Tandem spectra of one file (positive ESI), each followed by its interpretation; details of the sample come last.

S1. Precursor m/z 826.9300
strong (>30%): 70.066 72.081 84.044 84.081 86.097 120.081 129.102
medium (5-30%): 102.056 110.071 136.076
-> Low-mass fragments fit 136.076 C8H10NO+, 129.102 C6H13N2O+, 120.081 C8H10N+, 110.071 C5H8N3+, 102.056 C4H8NO2+, 86.097 C5H12N+, 84.081 C5H10N+, 84.044 C4H6NO+, 72.081 C4H10N+, 70.066 C4H8N+. Possible markers: 136.076 (tyrosine immonium), 120.081 (phenylalanine immonium), 110.071 (histidine immonium). Formula: undetermined. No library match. tR 4.6 min.

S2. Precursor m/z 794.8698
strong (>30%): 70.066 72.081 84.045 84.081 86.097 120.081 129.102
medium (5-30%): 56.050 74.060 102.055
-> Low-mass fragments fit 120.081 C8H10N+, 102.055 C4H8NO2+, 86.097 C5H12N+, 84.081 C5H10N+, 84.045 C4H6NO+, 74.060 C3H8NO+, 72.081 C4H10N+, 70.066 C4H8N+, 56.050 C3H6N+. Possible markers: 120.081 (phenylalanine immonium), 86.097 (leucine or isoleucine immonium), 84.081 (lysine or pipecolate immonium). Formula: undetermined. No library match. tR 4.8 min.

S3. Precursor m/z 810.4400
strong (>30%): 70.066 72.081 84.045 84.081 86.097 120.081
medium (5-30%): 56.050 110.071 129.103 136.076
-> Low-mass fragments fit 136.076 C8H10NO+, 129.103 C6H13N2O+, 120.081 C8H10N+, 110.071 C5H8N3+, 86.097 C5H12N+, 84.081 C5H10N+, 84.045 C4H6NO+, 72.081 C4H10N+, 70.066 C4H8N+, 56.050 C3H6N+. Possible markers: 136.076 (tyrosine immonium), 120.081 (phenylalanine immonium), 110.071 (histidine immonium). Formula: undetermined. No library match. tR 5.0 min.

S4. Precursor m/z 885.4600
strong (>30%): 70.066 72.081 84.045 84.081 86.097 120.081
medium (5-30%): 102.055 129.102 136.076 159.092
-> Low-mass fragments fit 159.092 C10H11N2+, 136.076 C8H10NO+, 129.102 C6H13N2O+, 120.081 C8H10N+, 102.055 C4H8NO2+, 86.097 C5H12N+, 84.081 C5H10N+, 84.045 C4H6NO+, 72.081 C4H10N+, 70.066 C4H8N+. Possible markers: 120.081 (phenylalanine immonium), 86.097 (leucine or isoleucine immonium), 84.081 (lysine or pipecolate immonium). Formula: undetermined. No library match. tR 5.4 min.

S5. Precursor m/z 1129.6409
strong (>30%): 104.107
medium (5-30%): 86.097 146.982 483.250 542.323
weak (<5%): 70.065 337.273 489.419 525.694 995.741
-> Low-mass fragments fit 104.107 C5H14NO+, 86.097 C5H12N+. Possible markers: 104.107 (choline), 86.097 (leucine or isoleucine immonium). Formula: undetermined. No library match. tR 6.0 min.

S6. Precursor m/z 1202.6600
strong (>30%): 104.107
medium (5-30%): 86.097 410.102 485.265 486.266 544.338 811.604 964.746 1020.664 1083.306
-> Low-mass fragments fit 104.107 C5H14NO+, 86.097 C5H12N+. Possible markers: 104.107 (choline), 86.097 (leucine or isoleucine immonium). Formula: undetermined. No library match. tR 6.4 min.

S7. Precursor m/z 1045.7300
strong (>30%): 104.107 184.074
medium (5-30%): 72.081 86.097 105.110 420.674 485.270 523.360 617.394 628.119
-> Low-mass fragments fit 104.107 C5H14NO+, 86.097 C5H12N+, 72.081 C4H10N+. Possible markers: 104.107 (choline). Formula: undetermined. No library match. tR 6.4 min.

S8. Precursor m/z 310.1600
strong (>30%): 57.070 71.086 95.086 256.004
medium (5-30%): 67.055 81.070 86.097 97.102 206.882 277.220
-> Low-mass fragments fit 97.102 C7H13+, 95.086 C7H11+, 86.097 C5H12N+, 81.070 C6H9+, 71.086 C5H11+, 67.055 C5H7+, 57.070 C4H9+. Possible markers: 86.097 (leucine or isoleucine immonium). Formula: undetermined. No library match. tR 6.9 min.

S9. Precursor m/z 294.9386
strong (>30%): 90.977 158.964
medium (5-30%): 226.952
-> Reads as inorganic or metal-containing ion. Confidence 0.80. tR 11.8 min.

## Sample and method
Sample origin: Mus musculus
Mass spectrometer: Q Exactive
Preparation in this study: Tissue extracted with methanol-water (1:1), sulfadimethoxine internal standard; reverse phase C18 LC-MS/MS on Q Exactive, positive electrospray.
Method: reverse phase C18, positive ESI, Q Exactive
Extract: methanol-water (1:1)
Material: duodenum
Project: ABX 3D Mouse Plates 1-16
